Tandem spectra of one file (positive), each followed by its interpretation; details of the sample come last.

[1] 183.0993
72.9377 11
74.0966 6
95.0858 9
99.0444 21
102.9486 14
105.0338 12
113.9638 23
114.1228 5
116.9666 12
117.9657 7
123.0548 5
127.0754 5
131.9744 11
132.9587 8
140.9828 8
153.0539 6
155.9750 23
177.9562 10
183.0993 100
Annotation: Fragments with one fitting formula: 127.0754 C7H11O2+, 74.0966 C4H12N+. No confident formula. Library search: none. tR 2.1 min.

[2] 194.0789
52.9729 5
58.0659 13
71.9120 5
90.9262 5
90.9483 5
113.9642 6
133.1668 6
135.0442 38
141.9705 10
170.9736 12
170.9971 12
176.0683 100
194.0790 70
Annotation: C8H13NNaO3+; most likely C8H13NO3 as [M+Na]+. No structure assigned. Confidence 0.79. tR 2.5 min.
Fragment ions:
- 194.0790 C8H13NNaO3+ (precursor)
- 176.0683 C8H11NNaO2+ loss of H2O
- 135.0442 C8H7O2+ loss of H6NNaO
- 58.0659 C3H8N+

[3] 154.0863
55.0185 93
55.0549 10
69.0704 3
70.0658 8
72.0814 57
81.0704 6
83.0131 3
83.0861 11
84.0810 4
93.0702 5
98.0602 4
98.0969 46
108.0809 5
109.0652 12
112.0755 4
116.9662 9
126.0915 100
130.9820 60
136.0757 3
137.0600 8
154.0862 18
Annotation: Ion formula probably C8H12NO2+. Confidence 0.79. tR 2.6 min.
Fragment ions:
- 154.0862 C8H12NO2+ (precursor)
- 137.0600 C8H9O2+ loss of NH3
- 126.0915 C7H12NO+ loss of CO
- 112.0755 C6H10NO+ loss of C2H2O
- 109.0652 C7H9O+ loss of CH3NO
- 108.0809 C7H10N+ loss of CH2O2
- 98.0969 C6H12N+ loss of C2O2
- 93.0702 C7H9+ loss of CH3NO2
- 84.0810 C5H10N+ loss of C3H2O2
- 83.0861 C6H11+ loss of C2HNO2
- 81.0704 C6H9+ loss of C2H3NO2
- 72.0814 C4H10N+ loss of C4H2O2
- 70.0658 C4H8N+ loss of C4H4O2
- 55.0549 C4H7+ loss of C4H5NO2
- 55.0185 C3H3O+ loss of C5H9NO

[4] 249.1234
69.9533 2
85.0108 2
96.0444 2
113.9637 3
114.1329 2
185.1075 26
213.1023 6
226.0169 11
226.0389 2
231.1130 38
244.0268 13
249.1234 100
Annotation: C13H17N2O3+; most likely C13H16N2O3 as [M+H]+. No structure assigned. Confidence 0.83. tR 2.6 min.
Fragment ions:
- 249.1234 C13H17N2O3+ (precursor)
- 231.1130 C13H15N2O2+ loss of H2O
- 213.1023 C13H13N2O+ loss of 2 H2O
- 185.1075 C12H13N2+ loss of CH2O2 + H2O
- 96.0444 C5H6NO+
Structure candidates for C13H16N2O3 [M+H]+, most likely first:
- 0.12 3-butyl-2-oxo-3,4-dihydro-1H-quinoxaline-5-carboxylic acid, CCCCC1Nc2c(cccc2C(=O)O)NC1=O
- 0.04 CC(C)CC1Nc2cccc(C(=O)O)c2NC1=O
- 0.84 none of these

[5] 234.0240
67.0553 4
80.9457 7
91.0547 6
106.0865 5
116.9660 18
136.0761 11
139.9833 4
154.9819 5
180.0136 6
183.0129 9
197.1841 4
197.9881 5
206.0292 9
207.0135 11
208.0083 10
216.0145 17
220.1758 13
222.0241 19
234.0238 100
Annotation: Neutral losses: H2O to 216.0145, HCN to 207.0135, CO to 206.0292. Fragments with one fitting formula: 91.0547 C7H7+. Possible markers: 91.0547 (benzyl or tropylium). No confident formula. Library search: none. tR 2.6 min.

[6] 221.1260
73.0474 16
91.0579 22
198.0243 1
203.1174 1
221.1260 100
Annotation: Composition C10H18N2NaO2+; not identified further. Another ion of the same compound would help confirm this. tR 2.6 min.

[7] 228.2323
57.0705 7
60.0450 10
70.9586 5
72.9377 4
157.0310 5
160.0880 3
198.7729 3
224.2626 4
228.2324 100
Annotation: C14H30NO+; most likely C14H29NO as [M+H]+. No structure assigned. tR 2.7 min.

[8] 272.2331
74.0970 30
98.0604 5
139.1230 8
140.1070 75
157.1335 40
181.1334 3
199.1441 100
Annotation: Formula candidates: C14H30N3O2+, score 0.83. The first would be C14H29N3O2 as [M+H]+. Assuming C14H30N3O2+: assigned ions: 199.1441 C10H19N2O2+, 157.1335 C8H17N2O+, 140.1070 C8H14NO+, 139.1230 C8H15N2+, 98.0604 C5H8NO+, 74.0970 C4H12N+. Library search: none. tR 2.8 min.

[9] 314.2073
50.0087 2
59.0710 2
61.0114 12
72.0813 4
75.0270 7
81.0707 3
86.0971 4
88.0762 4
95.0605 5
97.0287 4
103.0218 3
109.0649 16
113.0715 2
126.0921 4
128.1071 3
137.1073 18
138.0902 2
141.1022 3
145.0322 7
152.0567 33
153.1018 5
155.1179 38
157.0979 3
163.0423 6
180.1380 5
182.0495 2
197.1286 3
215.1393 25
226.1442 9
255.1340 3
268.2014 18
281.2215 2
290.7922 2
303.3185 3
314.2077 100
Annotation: C15H28N3O4+; most likely C15H27N3O4 as [M+H]+. No structure assigned. This scan alone may not settle the call. Confidence 0.75. tR 2.8 min.
Fragment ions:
- 314.2077 C15H28N3O4+ (precursor)
- 255.1340 C12H19N2O4+ loss of C3H9N
- 226.1442 C12H20NO3+ loss of C3H8N2O
- 215.1393 C10H19N2O3+ loss of C5H9NO
- 197.1286 C10H17N2O2+
- 180.1380 C11H18NO+
- 157.0979 C7H13N2O2+
- 155.1179 C8H15N2O+
- 153.1018 C8H13N2O+
- 141.1022 C7H13N2O+
- 137.1073 C8H13N2+
- 128.1071 C7H14NO+
- 126.0921 C7H12NO+
- 113.0715 C5H9N2O+
- 109.0649 C7H9O+
- 97.0287 C5H5O2+
- 95.0605 C5H7N2+
- 88.0762 C4H10NO+
- 86.0971 C5H12N+
- 81.0707 C6H9+
- 72.0813 C4H10N+

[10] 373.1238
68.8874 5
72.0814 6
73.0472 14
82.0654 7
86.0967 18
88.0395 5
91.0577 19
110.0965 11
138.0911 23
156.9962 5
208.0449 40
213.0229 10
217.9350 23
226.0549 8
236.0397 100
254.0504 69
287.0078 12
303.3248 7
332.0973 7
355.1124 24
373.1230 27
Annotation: Fragments with one fitting formula: 110.0965 C7H12N+, 88.0395 C3H6NO2+, 86.0967 C5H12N+, 82.0654 C5H8N+, 72.0814 C4H10N+. Possible markers: 86.0967 (leucine or isoleucine immonium). No confident formula. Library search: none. tR 3.2 min.

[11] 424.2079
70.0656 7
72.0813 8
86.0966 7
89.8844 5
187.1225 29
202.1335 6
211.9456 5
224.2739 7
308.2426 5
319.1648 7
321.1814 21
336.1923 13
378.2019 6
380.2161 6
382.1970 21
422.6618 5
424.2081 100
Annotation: Fragments with one fitting formula: 86.0966 C5H12N+, 72.0813 C4H10N+, 70.0656 C4H8N+. Possible markers: 86.0966 (leucine or isoleucine immonium), 70.0656 (proline immonium). No confident formula. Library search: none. tR 3.2 min.

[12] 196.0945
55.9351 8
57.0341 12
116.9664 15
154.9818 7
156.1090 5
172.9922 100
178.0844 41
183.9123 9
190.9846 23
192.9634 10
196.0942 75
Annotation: Composition C8H15NNaO3+; not identified further. Another ion of the same compound would help confirm this. tR 3.2 min.

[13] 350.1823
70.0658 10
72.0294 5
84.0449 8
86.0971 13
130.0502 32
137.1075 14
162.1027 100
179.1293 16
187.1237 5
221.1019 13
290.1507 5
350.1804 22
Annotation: Formula candidates: C16H24N5O4+, score 0.67. The first would be C16H23N5O4 as [M+H]+. Assuming C16H24N5O4+: fragments: 290.1507 C15H20N3O3+, 187.1237 C12H15N2+, 179.1293 C9H15N4+, 162.1027 C9H12N3+, 137.1075 C8H13N2+, 130.0502 C5H8NO3+, 86.0971 C5H12N+, 84.0449 C4H6NO+, 70.0658 C4H8N+. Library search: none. tR 3.3 min.

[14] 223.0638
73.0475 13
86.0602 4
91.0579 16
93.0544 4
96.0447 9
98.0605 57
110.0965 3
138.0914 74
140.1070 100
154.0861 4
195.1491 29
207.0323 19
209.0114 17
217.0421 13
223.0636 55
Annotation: Fragments with one fitting formula: 96.0447 C5H6NO+. No confident formula. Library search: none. tR 3.3 min.

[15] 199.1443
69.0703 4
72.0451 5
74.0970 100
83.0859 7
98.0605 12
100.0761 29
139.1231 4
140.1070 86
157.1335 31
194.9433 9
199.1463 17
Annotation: C10H19N2O2+; most likely C10H18N2O2 as [M+H]+. No structure assigned. Confidence 0.71. tR 3.3 min.
Fragment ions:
- 199.1463 C10H19N2O2+ (precursor)
- 157.1335 C8H17N2O+ loss of C2H2O
- 140.1070 C8H14NO+ loss of C2H5NO
- 139.1231 C8H15N2+ loss of C2H4O2
- 100.0761 C5H10NO+ loss of C5H9NO
- 98.0605 C5H8NO+
- 83.0859 C6H11+
- 74.0970 C4H12N+
- 72.0451 C3H6NO+
Structure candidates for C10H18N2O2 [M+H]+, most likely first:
- 0.08 N-(4-acetamidobutyl)-2-methylprop-2-enamide, C=C(C)C(=O)NCCCCNC(C)=O
- 0.07 CC=CC(=O)NCCCCNC(C)=O (in silico)
- 0.03 N-(5-acetamidopentyl)prop-2-enamide, C=CC(=O)NCCCCCNC(C)=O (in silico)
- 0.82 none of these

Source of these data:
Organism: Nostoc punctiforme PCC 73102
MS platform: Q Exactive HF
Material: culture supernatant (SPE)
Extract: solid-phase extraction of supernatant
Method: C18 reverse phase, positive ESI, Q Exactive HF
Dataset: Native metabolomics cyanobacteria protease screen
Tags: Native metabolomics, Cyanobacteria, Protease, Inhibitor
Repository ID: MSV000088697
